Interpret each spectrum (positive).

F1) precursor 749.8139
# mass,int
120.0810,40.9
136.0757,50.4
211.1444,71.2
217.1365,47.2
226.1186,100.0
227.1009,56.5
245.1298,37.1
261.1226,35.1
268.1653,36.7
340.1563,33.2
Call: Small ions: 136.0757 C8H10NO+, 120.0810 C8H10N+. Often a marker: 136.0757 (tyrosine immonium), 120.0810 (phenylalanine immonium); isomers are possible. Formula: undetermined. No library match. Observed at 4.7 min.

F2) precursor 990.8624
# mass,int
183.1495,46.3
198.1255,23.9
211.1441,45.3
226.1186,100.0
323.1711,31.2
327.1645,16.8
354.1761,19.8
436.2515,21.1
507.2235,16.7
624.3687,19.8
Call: Formula: undetermined. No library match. Observed at 5.0 min.

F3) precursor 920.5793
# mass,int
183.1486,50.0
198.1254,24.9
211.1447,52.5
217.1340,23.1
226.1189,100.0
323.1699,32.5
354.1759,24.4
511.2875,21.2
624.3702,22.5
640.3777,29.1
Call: Formula: undetermined. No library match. Observed at 5.1 min.

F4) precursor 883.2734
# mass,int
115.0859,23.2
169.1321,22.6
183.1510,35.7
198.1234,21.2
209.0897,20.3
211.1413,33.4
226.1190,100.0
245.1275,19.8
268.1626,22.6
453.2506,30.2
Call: Small ions: 115.0859 C5H11N2O+. Formula: undetermined. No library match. Observed at 5.2 min.

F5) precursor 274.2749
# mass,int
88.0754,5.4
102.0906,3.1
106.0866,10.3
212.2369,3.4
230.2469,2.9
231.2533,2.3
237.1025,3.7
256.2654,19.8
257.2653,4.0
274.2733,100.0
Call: Best ion formula, uncertain: C16H36NO2+. Observed at 5.3 min.

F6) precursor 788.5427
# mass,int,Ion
127.1421,6.7,
184.0732,100.0,C5H15NO4P+
185.0776,11.2,
603.5355,23.2,C39H71O4+
604.5408,14.4,C35H75NO4P+
651.5336,11.7,C36H76O7P+
785.5045,13.7,
786.0179,19.1,
786.5136,22.5,
787.0350,7.2,
Call: Ion C42H79NO10P+, likely [M+H]+ of C42H78NO10P; structure open. Likely class: Glycerophospholipids. Estimated probability 0.78. Observed at 9.9 min.

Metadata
Species: Homo sapiens
Instrument: maXis
This injection: clinical group: healthy; extract: methanol-water (4:1); material: breast milk; method: positive ESI, C18 RP-UPLC, maXis Impact, 10 uL injection
